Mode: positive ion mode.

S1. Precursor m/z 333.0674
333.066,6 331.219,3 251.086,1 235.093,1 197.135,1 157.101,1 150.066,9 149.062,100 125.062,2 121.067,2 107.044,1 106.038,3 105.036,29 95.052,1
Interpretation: [M+Na]+ of C12H14N4O4S; a weak lead is Sulfadimethoxine, COc1cc(NS(=O)(=O)c2ccc(N)cc2)nc(OC)n1 or something close to it. This ion alone may not settle the call. Elutes at 232 s.

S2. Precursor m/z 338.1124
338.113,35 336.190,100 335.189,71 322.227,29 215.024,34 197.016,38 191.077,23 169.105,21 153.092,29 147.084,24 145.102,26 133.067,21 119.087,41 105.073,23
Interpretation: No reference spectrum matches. No formula scored well. By mass alone: 145.102 C11H13+, 119.087 C9H11+. Elutes at 234 s.

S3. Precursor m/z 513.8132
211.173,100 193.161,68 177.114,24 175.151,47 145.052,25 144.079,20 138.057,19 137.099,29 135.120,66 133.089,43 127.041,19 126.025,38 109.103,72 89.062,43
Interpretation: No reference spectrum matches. No formula scored well. By mass alone: 109.103 C8H13+. Elutes at 236 s.

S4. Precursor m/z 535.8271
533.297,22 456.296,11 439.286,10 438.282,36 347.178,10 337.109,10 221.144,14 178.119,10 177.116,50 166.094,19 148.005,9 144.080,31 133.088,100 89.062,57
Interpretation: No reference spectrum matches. No formula scored well. By mass alone: 89.062 C4H9O2+. Possible markers: 89.062 (polyethylene glycol unit). Elutes at 237 s.

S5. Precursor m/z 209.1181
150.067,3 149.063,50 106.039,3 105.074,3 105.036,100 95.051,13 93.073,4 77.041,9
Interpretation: Ion formula probably C12H17O3+. A better scan would help confirm this. Some main peaks are unassigned, so the spectrum may be mixed. Elutes at 242 s.

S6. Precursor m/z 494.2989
494.299,18 [C27H44NO5S+ (precursor)] 491.273,2 416.346,5 415.345,34 414.342,100 [C27H44NO2+ loss of SO3] 398.336,2 397.335,19 397.264,1 396.330,55 [C27H42NO+ loss of H2O4S] 337.257,1 173.134,1 159.121,2 157.104,2 126.025,2
Interpretation: Likely formula C27H43NO5S ([M+H]+, ion C27H44NO5S+). Elutes at 253 s.

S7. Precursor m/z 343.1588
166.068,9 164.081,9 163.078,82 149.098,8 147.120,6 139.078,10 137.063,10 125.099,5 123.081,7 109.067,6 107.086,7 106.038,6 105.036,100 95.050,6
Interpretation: Ion formula probably C20H23O5+. A better scan would help confirm this. Some main peaks are unassigned, so the spectrum may be mixed. Elutes at 260 s.

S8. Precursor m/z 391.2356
373.228,98 [C19H33O7+ loss of H2O] 245.140,100 [C12H21O5+] 231.124,77 [C11H19O5+] 227.130,44 [C12H19O4+] 217.146,65 [C11H21O4+] 213.115,60 [C11H17O4+] 189.113,61 [C9H17O4+] 175.099,46 [C8H15O4+] 157.088,46 [C8H13O3+] 139.075,38 [C8H11O2+] 125.097,94 [C8H13O+] 111.082,58 [C7H11O+] 97.103,82 [C7H13+] 83.088,68
Interpretation: Ion formula probably C19H35O8+. Elutes at 266 s.

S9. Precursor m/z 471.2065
372.295,11 310.156,31 309.151,100 [C20H21O3+] 267.102,14 [C17H15O3+] 261.113,20 [C15H17O4+] 255.103,12 [C16H15O3+] 235.077,26 [C16H11O2+] 229.089,12 [C14H13O3+] 162.071,33 161.061,18 [C10H9O2+] 147.083,12 [C10H11O+] 145.103,14 [C11H13+] 137.063,21 133.066,18 [C9H9O+]
Interpretation: Ion formula probably C26H31O8+. A better scan would help confirm this. Elutes at 268 s.

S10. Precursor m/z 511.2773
396.301,28 395.298,100 [C24H43O2S+] 351.166,60 [C19H27O4S+] 255.213,41 253.197,90 [C19H25+] 239.182,35 [C18H23+] 211.150,30 [C16H19+] 197.136,23 159.119,43 [C12H15+] 157.103,77 [C12H13+] 147.119,36 [C11H15+] 145.103,54 [C11H13+] 133.103,52 [C10H13+] 131.088,34 [C10H11+]
Interpretation: Likely formula C27H42O7S ([M+H]+, ion C27H43O7S+). Elutes at 269 s.

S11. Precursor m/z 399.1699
396.295,6 167.111,5 161.134,5 [C12H17+] 150.064,7 149.060,100 [C9H9O2+] 147.118,9 [C11H15+] 135.081,5 [C9H11O+] 133.104,10 131.087,6 [C10H11+] 125.095,7 105.073,4 105.036,10 [C7H5O+] 99.046,11 95.049,6 [C6H7O+]
Interpretation: Ion formula probably C19H27O9+. A better scan would help confirm this. Elutes at 270 s.
Possible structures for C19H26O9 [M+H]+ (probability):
  O=C(O)CCC(=O)OCCOCCOCCOCCOC(=O)c1ccccc1 (in silico) 0.13
  not listed 0.87

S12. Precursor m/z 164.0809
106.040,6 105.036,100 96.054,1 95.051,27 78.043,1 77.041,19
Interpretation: Ion formula probably C10H11O2+. What was isolated is the M+1 isotope of that ion. Elutes at 273 s.

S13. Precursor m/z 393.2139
391.215,90 271.209,41 253.198,100 199.151,47 197.137,23 [C12H21S+] 171.119,21 [C13H15+] 161.136,21 [C9H21S+] 159.119,63 [C12H15+] 157.104,32 [C12H13+] 147.118,29 [C11H15+] 145.103,34 [C11H13+] 143.086,22 [C11H11+] 133.104,33 [C10H13+] 119.087,22 [C9H11+]
Interpretation: Ion formula probably C22H33O4S+. Elutes at 276 s.
Possible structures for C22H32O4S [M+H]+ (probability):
  C=CCS(=O)(=O)OC1CCC2(C)C(=CCC3C4CCC(=O)C4(C)CCC32)C1 0.07
  CC12CCC(O)CC1=CCC1C2CCC2(C)C(=O)CC(SCCC(=O)O)C12 0.03
  not listed 0.90

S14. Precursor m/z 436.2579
415.194,43 401.222,62 [C20H33O8+ loss of H2O + NH3] 383.210,48 [C20H31O7+ loss of 2 H2O + NH3] 319.155,75 [C18H23O5+] 297.227,57 281.228,56 245.141,51 [C12H21O5+] 227.131,100 [C12H19O4+] 215.027,42 213.115,99 [C11H17O4+] 159.118,45 [C12H15+] 157.090,52 145.102,45 [C11H13+] 125.099,98
Interpretation: Ion formula C20H38NO9+; adduct and structure open. A better scan would help confirm this. Elutes at 277 s.

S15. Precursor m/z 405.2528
388.243,11 387.241,51 [C20H35O7+ loss of H2O] 369.229,14 [C20H33O6+ loss of 2 H2O] 245.142,69 [C12H21O5+] 227.131,62 [C12H19O4+] 217.146,69 [C11H21O4+] 189.115,63 [C9H17O4+] 171.104,41 [C9H15O3+] 153.095,17 143.109,12 [C8H15O2+] 125.098,100 [C8H13O+] 107.088,23 97.103,43 [C7H13+] 83.087,12 [C6H11+]
Interpretation: Ion formula probably C20H37O8+. Elutes at 282 s.

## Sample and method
Sample origin: Homo sapiens
Instrument: maXis
Preparation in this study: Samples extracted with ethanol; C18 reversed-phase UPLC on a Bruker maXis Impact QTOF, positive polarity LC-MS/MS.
Study design: Untargeted metabolomics of late preterm infants sampled at three body sites: skin, oral cavity and stool. The design compares the metabolite profiles of the body sites, with solvent and swab blanks and standard mixes as controls.
Sample: material: feces; method: C18 RP-UPLC maXis Impact positive mode; clinical group: healthy late preterm infant
